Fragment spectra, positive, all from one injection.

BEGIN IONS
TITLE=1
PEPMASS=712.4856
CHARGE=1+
69.0705 31
96.0812 110 C6H10N+
113.1075 30
114.0916 999 C6H12NO+
115.0755 24
132.1021 49 C6H14NO2+ (piece *NCCCCCC(=O)O)
209.1649 172 C12H21N2O+
210.1486 33
226.1915 29
227.1754 116 C12H23N2O2+
228.1594 701 C12H22NO3+ (piece *CCCCCC(=O)NCCCCCC(=O)O)
245.1862 101 C12H25N2O3+ (piece *NCCCCCC(=O)NCCCCCC(=O)O)
322.2487 98 C18H32N3O2+
323.2331 25
340.2595 79 C18H34N3O3+
341.2434 415 C18H33N2O4+ (piece *CCCCCC(=O)NCCCCCC(=O)NCCCCCC(=O)O)
358.2696 94
435.3329 27
453.3431 71 C23H49O8+
454.3274 220 C24H44N3O5+ (piece *CCCCCC(=O)NCCCCCC(=O)NCCCCCC(=O)NCCCCCC(=O)O)
471.3538 61 C24H47N4O5+ (piece *NCCCCCC(=O)NCCCCCC(=O)NCCCCCC(=O)NCCCCCC(=O)O)
566.4283 30
567.4115 190 C30H55N4O6+
581.3926 26
584.4364 37
694.4752 74 C36H64N5O8+ (loss of H2O)
712.4865 100 precursor
END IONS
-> [M+H]+ of C36H65N5O9, probably O=C(O)CCCCCNC(=O)CCCCCNC(=O)CCCCCNC(=O)CCCCCNC(=O)CCCCCNC(=O)CCCCC(=O)O. (p = 0.71). Elutes at 4.9 min.
Candidates for C36H65N5O9 [M+H]+, with the chance of each: 0.71 O=C(O)CCCCCNC(=O)CCCCCNC(=O)CCCCCNC(=O)CCCCCNC(=O)CCCCCNC(=O)CCCCC(=O)O | 0.29 other

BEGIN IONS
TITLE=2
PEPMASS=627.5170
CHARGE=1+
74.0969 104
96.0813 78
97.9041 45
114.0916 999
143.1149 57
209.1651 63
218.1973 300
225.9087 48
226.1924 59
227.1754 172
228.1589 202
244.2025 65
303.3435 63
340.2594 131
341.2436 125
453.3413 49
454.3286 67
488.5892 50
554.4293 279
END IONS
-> Low-mass fragments fit 114.0916 C6H12NO+, 96.0813 C6H10N+, 74.0969 C4H12N+. Elutes at 5.0 min.

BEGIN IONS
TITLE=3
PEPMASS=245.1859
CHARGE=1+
69.0705 96 C5H9+
79.0548 40 C6H7+
96.0812 96 C6H10N+
97.0652 33
114.0916 999 C6H12NO+
115.0755 39
132.1020 248 C6H14NO2+
199.1119 21
227.1754 131 C12H23N2O2+ (loss of H2O)
228.1594 608 C12H22NO3+ (loss of NH3)
245.1858 387 precursor
END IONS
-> [M+H]+ of C12H24N2O3; a weak lead is N-(6-aminohexanoyl)-6-aminohexanoic acid, NCCCCCC(=O)NCCCCCC(=O)O or something close to it. Class: Fatty Acyls. (p = 0.53). Elutes at 5.0 min.
Candidates for C12H24N2O3 [M+H]+, with the chance of each: 0.43 N-(6-aminohexanoyl)-6-aminohexanoic acid, NCCCCCC(=O)NCCCCCC(=O)O | 0.57 other

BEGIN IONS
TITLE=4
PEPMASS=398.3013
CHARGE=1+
57.0706 50 C4H9+
74.0970 548 C4H12N+
98.0605 57 C5H8NO+
110.0603 47 C6H8NO+
114.0916 264 C6H12NO+
132.1020 90 C6H14NO2+
152.1069 528 C9H14NO+
166.1222 34
176.1070 187 C11H14NO+
193.1335 98 C11H17N2O+
194.1175 999 C11H16NO2+
307.2015 62
325.2121 322 C17H29N2O4+ (loss of C4H11N)
END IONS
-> Tentative composition C21H40N3O4+. (p = 0.55). Elutes at 4.9 min.

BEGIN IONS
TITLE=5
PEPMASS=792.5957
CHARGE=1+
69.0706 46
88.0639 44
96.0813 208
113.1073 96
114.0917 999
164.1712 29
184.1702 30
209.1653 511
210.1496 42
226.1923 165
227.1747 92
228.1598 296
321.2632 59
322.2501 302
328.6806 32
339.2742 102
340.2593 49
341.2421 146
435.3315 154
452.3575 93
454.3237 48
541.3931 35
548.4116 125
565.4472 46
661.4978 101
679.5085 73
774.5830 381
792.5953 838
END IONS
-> Low-mass fragments fit 114.0917 C6H12NO+, 113.1073 C6H13N2+, 96.0813 C6H10N+. Elutes at 5.0 min.

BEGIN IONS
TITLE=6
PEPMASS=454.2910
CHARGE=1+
69.0705 27
74.0970 60 C4H12N+
96.0812 77 C6H10N+
113.1076 32
114.0555 43 C5H8NO2+
114.0916 999 C6H12NO+
132.1019 64 C6H14NO2+
182.1173 21
210.1125 43 C11H16NO3+
227.1751 78 C12H23N2O2+
228.1593 205 C12H22NO3+
245.1856 117 C12H25N2O3+
322.2124 24
454.2896 40 precursor
END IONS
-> Tentative composition C23H40N3O6+. (p = 0.78). Elutes at 4.9 min.

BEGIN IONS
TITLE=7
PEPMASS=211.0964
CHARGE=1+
81.0704 29
93.0703 38
95.0497 37
95.0858 51 C7H11+
105.0338 820 C7H5O+
105.0702 43 C8H9+
107.0860 36
109.0651 57 C7H9O+
109.1015 28
119.0859 47 C9H11+ (loss of C2H4O4)
121.1014 42 C9H13+ (loss of C2H2O4)
123.0806 28
133.1014 47 C10H13+ (loss of CH2O4)
137.0965 31
149.0598 999 C9H9O2+ (loss of C2H6O2)
151.0752 36
151.1118 36
152.1068 32
155.0853 58
165.0905 43 C10H13O2+ (loss of CH2O2)
168.0934 42
169.1013 62
175.1483 26
183.0812 28
183.1174 89
193.1028 30
193.1216 39
196.1245 27
END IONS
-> [M+H]+ of C11H14O4; best candidate, uncertain: 2-(2-Hydroxyethoxy)ethyl benzoate, O=C(OCCOCCO)c1ccccc1. (p = 0.53). Elutes at 5.0 min.
Candidates for C11H14O4 [M+H]+, with the chance of each: 0.53 2-(2-Hydroxyethoxy)ethyl benzoate, O=C(OCCOCCO)c1ccccc1 | 0.47 other

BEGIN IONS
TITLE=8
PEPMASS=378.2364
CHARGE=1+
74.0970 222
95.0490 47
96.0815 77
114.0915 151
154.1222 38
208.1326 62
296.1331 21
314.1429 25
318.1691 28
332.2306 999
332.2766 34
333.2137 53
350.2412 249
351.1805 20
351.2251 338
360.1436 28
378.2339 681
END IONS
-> Losses from the precursor: HCN to 351.2251, CO to 350.2412, CH2O2 to 332.2306. Low-mass fragments fit 114.0915 C6H12NO+, 96.0815 C6H10N+, 74.0970 C4H12N+. Elutes at 5.0 min.

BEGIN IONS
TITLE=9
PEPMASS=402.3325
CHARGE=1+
74.0970 102 C4H12N+
114.0916 999 C6H12NO+
132.1020 60 C6H14NO2+
197.1649 45 C11H21N2O+
198.1485 33
227.1752 51 C12H23N2O2+
228.1593 184 C12H22NO3+
245.1858 94 C12H25N2O3+
311.2324 55
329.2431 200
END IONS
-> Tentative composition C21H44N3O4+. (p = 0.60). Elutes at 5.0 min.

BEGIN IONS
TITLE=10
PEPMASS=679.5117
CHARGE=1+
55.0550 46 C4H7+
83.0861 87 C6H11+
100.1125 749 C6H14N+
111.0445 59 C6H7O2+
114.0916 63 C6H12NO+
127.0866 33 C6H11N2O+
128.0708 92 C6H10NO2+
139.0866 86 C7H11N2O+
140.0706 49 C7H10NO2+
182.1540 268 C11H20NO+
209.1649 611 C12H21N2O+
210.1488 705 C12H20NO2+
226.1912 125 C12H24N3O+
227.1753 65 C12H23N2O2+
228.1593 84 C12H22NO3+
309.2536 53 C18H33N2O2+
326.2801 137 C18H36N3O2+
336.2277 131 C16H28N6O2+•
337.2126 41 C18H29N2O4+
343.3064 46
351.2250 460 C14H31N4O6+
435.3327 97 C24H43N4O3+
436.3158 40
452.3593 92 C24H46N5O3+
453.3441 45 C24H45N4O4+
552.4487 50 C30H58N5O4+
661.5010 263 C36H65N6O5+ (loss of H2O)
679.5114 999 precursor
END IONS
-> [M+H]+ of C36H66N6O6; a weak lead is O=C1CCCCC(=O)NCCCCCCNC(=O)CCCCC(=O)NCCCCCCNC(=O)CCCCC(=O)NCCCCCCN1 or something close to it. Class: Lactams. (p = 0.51). Elutes at 4.9 min.
Candidates for C36H66N6O6 [M+H]+, with the chance of each: 0.35 O=C1CCCCC(=O)NCCCCCCNC(=O)CCCCC(=O)NCCCCCCNC(=O)CCCCC(=O)NCCCCCCN1 | 0.65 other

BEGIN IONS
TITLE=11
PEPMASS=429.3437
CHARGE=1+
57.0705 27
74.0970 162 C4H12N+
96.0812 26
114.0916 999 C6H12NO+
142.0866 21
159.1130 49 C7H15N2O2+
170.1540 71 C10H20NO+
171.1576 34
197.1651 30
198.1487 27
209.1647 25
227.1753 51 C12H23N2O2+
228.1594 38
254.1864 25
255.1703 116 C13H23N2O3+
272.1968 109 C13H26N3O3+
283.2369 25
284.2412 40
356.2531 180
END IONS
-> Tentative composition C22H45N4O4+. This ion alone may not settle the call. (p = 0.66). Elutes at 5.0 min.

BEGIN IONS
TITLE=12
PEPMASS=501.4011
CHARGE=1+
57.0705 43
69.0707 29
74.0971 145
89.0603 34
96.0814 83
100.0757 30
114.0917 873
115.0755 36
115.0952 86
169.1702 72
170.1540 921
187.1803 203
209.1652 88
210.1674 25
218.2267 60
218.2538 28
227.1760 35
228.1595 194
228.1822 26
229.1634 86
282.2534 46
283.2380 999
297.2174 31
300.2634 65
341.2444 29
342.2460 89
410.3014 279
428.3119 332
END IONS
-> Low-mass fragments fit 170.1540 C10H20NO+, 169.1702 C10H21N2+, 114.0917 C6H12NO+, 96.0814 C6H10N+. Ranked ion formulas (unconfirmed): C26H53N4O5+, score 0.16. Elutes at 5.0 min.

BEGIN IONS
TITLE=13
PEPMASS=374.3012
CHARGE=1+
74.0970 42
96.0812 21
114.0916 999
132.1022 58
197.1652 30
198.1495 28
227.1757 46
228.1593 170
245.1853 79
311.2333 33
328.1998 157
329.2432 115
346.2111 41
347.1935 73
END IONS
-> Losses from the precursor: C2H7N to 329.2432. Low-mass fragments fit 132.1022 C6H14NO2+, 114.0916 C6H12NO+. Elutes at 5.0 min.

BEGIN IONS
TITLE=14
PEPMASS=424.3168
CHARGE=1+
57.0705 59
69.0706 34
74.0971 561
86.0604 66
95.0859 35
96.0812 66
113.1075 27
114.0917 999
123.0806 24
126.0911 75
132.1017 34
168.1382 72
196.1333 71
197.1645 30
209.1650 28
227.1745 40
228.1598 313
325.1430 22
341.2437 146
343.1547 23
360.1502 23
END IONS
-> Ranked ion formulas (unconfirmed): C23H42N3O4+, score 0.72. Top candidate: [M+H]+ of C23H41N3O4. Under C23H42N3O4+: fragment formulas: 341.2437 C18H33N2O4+, 228.1598 C12H22NO3+, 196.1333 C11H18NO2+, 168.1382 C10H18NO+, 126.0911 C7H12NO+, 114.0917 C6H12NO+, 96.0812 C6H10N+, 86.0604 C4H8NO+, 74.0971 C4H12N+, 57.0705 C4H9+. Elutes at 5.0 min.

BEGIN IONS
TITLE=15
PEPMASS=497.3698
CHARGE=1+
58.0659 81 C3H8N+
74.0970 128 C4H12N+
83.0860 41 C6H11+
98.0966 53 C6H12N+
100.1125 246 C6H14N+
111.0441 62 C6H7O2+
112.1124 999 C7H14N+
114.0917 131 C6H12NO+
128.0705 62 C6H10NO2+
139.0862 31
140.0707 33
152.1071 51 C9H14NO+
182.1542 176 C11H20NO+
194.1170 67
209.1648 111 C12H21N2O+
210.1491 378 C12H20NO2+
221.1654 31
227.1754 44 C12H23N2O2+
228.1585 66
238.1917 128 C13H24N3O+
239.1749 53
336.2268 47
338.2801 164 C19H36N3O2+
348.2259 34
424.2803 37
447.3337 146 C25H43N4O3+ (loss of CH6O2)
465.3436 920 C25H45N4O4+ (loss of CH4O)
465.4195 31
END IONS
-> Tentative composition C26H49N4O5+. (p = 0.71). Elutes at 4.9 min.

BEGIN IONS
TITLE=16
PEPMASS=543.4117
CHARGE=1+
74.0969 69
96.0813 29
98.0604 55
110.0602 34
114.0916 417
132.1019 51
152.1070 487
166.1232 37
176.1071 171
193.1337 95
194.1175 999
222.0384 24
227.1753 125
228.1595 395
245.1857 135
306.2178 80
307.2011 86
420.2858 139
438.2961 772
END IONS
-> Low-mass fragments fit 152.1070 C9H14NO+, 132.1019 C6H14NO2+, 114.0916 C6H12NO+, 98.0604 C5H8NO+, 74.0969 C4H12N+. Ranked ion formulas (unconfirmed): C28H55N4O6+, score 0.08. Elutes at 4.9 min.

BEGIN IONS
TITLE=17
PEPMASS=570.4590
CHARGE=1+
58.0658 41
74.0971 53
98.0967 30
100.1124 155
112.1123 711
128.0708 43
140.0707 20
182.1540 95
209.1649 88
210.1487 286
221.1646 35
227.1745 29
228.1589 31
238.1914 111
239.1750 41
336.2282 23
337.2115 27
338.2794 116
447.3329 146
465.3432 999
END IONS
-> Low-mass fragments fit 112.1123 C7H14N+, 100.1124 C6H14N+. Elutes at 4.9 min.

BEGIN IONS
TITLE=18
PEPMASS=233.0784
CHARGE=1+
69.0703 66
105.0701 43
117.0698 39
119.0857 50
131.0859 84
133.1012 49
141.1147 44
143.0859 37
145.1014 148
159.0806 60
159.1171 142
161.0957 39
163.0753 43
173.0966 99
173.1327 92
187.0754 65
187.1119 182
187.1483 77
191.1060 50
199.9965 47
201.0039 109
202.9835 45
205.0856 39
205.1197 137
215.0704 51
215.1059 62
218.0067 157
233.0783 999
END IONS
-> Tentative composition C11H14NaO4+. Elutes at 4.9 min.

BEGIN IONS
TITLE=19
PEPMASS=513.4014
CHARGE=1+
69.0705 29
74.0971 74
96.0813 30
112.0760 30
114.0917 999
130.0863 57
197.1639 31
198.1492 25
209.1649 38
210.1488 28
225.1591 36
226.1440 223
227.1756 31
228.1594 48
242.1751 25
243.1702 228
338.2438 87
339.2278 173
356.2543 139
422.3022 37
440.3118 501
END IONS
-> Low-mass fragments fit 130.0863 C6H12NO2+, 114.0917 C6H12NO+, 74.0971 C4H12N+. Ranked ion formulas (unconfirmed): C27H53N4O5+, score 0.39. Elutes at 5.0 min.

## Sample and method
Source given for the study: environmental samples
MS platform: Q Exactive
Material: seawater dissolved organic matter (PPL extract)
Setting: shipboard incubation experiment
Method: LC-MS/MS positive mode, Q Exactive
Title: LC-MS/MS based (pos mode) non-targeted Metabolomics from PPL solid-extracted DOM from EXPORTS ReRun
Keywords: dom, EXPORTS, Marine Metabolomics
